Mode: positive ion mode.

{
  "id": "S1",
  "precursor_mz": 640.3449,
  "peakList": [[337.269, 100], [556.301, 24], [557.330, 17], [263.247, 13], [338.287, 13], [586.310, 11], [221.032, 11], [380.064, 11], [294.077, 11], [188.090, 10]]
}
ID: Tentative composition C29H55NO12P+. This scan alone may not settle the call. Elutes at 6.1 min.

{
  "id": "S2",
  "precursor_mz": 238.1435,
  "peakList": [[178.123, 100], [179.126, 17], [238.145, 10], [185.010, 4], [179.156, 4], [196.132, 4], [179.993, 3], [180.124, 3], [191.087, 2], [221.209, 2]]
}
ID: The ion is C13H20NO3+. This scan alone may not settle the call. Elutes at 4.9 min.
Peaks: 238.145 C13H20NO3+ (precursor); 178.123 C11H16NO+

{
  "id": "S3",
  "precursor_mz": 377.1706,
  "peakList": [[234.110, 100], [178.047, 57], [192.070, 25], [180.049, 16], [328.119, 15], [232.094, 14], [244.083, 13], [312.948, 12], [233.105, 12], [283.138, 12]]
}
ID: C19H25N2O6+; most likely C19H24N2O6 as [M+H]+. No structure assigned. This scan alone may not settle the call. Elutes at 3.7 min.
Chance of each structure for C19H24N2O6 [M+H]+: 13% CC(C)CC(C(=O)N1CCCC1C(=O)O)N1Cc2c(O)cc(O)cc2C1=O (in silico); 87% something else
Peaks: 328.119 C18H18NO5+; 233.105 C13H15NO3+•

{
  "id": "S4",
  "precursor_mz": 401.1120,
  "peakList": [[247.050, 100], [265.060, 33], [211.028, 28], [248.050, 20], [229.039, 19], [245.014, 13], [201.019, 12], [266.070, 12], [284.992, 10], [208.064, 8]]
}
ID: Tentative formulas, best first: C15H21N4O7S+, score 0.34. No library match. Elutes at 3.2 min.

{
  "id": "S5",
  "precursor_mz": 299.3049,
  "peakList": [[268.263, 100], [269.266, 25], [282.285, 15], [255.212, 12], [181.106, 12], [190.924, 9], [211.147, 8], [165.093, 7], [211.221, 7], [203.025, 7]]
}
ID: C18H39N2O+; most likely C18H38N2O as [M+H]+. No structure assigned. This scan alone may not settle the call. Elutes at 5.9 min.
Peaks: 268.263 C17H34NO+

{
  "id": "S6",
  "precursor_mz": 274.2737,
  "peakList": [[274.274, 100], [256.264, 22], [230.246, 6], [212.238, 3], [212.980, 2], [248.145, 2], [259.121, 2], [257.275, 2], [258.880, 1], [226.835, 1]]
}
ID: Tentative composition C16H36NO2+. This scan alone may not settle the call. Elutes at 5.3 min.
Peaks: 274.274 C16H36NO2+ (precursor); 256.264 C16H34NO+

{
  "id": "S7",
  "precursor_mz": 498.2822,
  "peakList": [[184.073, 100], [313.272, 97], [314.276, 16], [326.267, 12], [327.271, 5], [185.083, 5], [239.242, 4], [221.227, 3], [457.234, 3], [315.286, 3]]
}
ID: A weak lead: LPS 16:0, C22H44NO9P, [M+H]+. This scan alone may not settle the call. Elutes at 6.4 min.
Peaks: 313.272 C19H37O3+; 184.073 C5H15NO4P+

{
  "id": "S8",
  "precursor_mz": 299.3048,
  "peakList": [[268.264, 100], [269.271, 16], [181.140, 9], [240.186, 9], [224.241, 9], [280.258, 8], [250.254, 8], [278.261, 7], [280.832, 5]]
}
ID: C18H39N2O+; most likely C18H38N2O as [M+H]+. No structure assigned. Elutes at 6.0 min.
Chance of each structure for C18H38N2O [M+H]+: 20% N-[3-(methylamino)propyl]tetradecanamide, CCCCCCCCCCCCCC(=O)NCCCNC; 80% something else
Peaks: 268.264 C17H34NO+; 250.254 C17H32N+

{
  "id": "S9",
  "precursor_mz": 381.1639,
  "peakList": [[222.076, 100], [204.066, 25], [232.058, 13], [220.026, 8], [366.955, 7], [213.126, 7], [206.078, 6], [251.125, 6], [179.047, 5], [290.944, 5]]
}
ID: C18H25N2O7+; most likely C18H24N2O7 as [M+H]+. No structure assigned. Class: Carboxylic acids and derivatives. This scan alone may not settle the call. Elutes at 3.3 min.
Peaks: 232.058 C9H12O7+•; 222.076 C11H12NO4+; 213.126 C15H17O+; 204.066 C11H10NO3+

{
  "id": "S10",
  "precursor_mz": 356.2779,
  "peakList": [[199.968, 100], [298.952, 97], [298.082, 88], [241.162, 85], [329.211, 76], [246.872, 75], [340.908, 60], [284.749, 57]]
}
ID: Tentative composition C20H38NO4+. This scan alone may not settle the call. Some main peaks are unassigned, so the spectrum may be mixed. Elutes at 6.0 min.

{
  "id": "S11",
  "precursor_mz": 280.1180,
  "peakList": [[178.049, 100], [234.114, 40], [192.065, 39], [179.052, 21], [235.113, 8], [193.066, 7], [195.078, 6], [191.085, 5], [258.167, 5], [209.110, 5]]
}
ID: C14H18NO5+; most likely C14H17NO5 as [M+H]+. No structure assigned. This scan alone may not settle the call. Elutes at 3.7 min.
Peaks: 192.065 C10H10NO3+; 178.049 C9H8NO3+

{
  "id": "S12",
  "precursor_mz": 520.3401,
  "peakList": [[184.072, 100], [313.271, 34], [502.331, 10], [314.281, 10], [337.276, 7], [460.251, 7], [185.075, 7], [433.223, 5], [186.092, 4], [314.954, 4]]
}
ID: A weak lead: LPC 18:2, C26H50NO7P, [M+H]+. Elutes at 6.4 min.
Peaks: 186.092 C12H12NO+; 184.072 C5H15NO4P+

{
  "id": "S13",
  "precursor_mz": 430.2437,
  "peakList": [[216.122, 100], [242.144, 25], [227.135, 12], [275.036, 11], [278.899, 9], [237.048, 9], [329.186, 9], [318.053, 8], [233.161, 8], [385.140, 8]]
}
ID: Tentatively COC(=O)CCC(=O)OCCN1C(C)(C)CC(OC(=O)CCC(=O)OC)CC1(C)C (C21H35NO8, [M+H]+). Class: Carboxylic acids and derivatives. This scan alone may not settle the call. Elutes at 3.3 min.
Chance of each structure for C21H35NO8 [M+H]+: 61% COC(=O)CCC(=O)OCCN1C(C)(C)CC(OC(=O)CCC(=O)OC)CC1(C)C; 39% something else
Peaks: 216.122 C10H18NO4+

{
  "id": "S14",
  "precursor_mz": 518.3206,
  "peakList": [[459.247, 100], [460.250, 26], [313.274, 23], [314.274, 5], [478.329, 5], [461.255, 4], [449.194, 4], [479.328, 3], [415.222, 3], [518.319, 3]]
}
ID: A weak lead: LPC 16:0, C24H50NO7P, [M+Na]+. Elutes at 6.5 min.
Peaks: 518.319 C24H50NNaO7P+ (precursor); 459.247 C21H41NaO7P+; 313.274 C19H37O3+

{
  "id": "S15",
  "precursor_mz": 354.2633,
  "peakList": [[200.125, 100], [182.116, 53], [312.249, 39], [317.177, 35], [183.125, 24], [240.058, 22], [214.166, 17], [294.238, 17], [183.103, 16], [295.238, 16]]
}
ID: Tentative composition C20H36NO4+. Some main peaks are unassigned, so the spectrum may be mixed. Elutes at 6.6 min.

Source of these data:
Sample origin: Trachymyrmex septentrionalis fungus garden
Instrument: maXis
Method: C18 reversed phase, ESI, maXis Q-TOF
Extract: dichloromethane/methanol
Material: fungus garden
Data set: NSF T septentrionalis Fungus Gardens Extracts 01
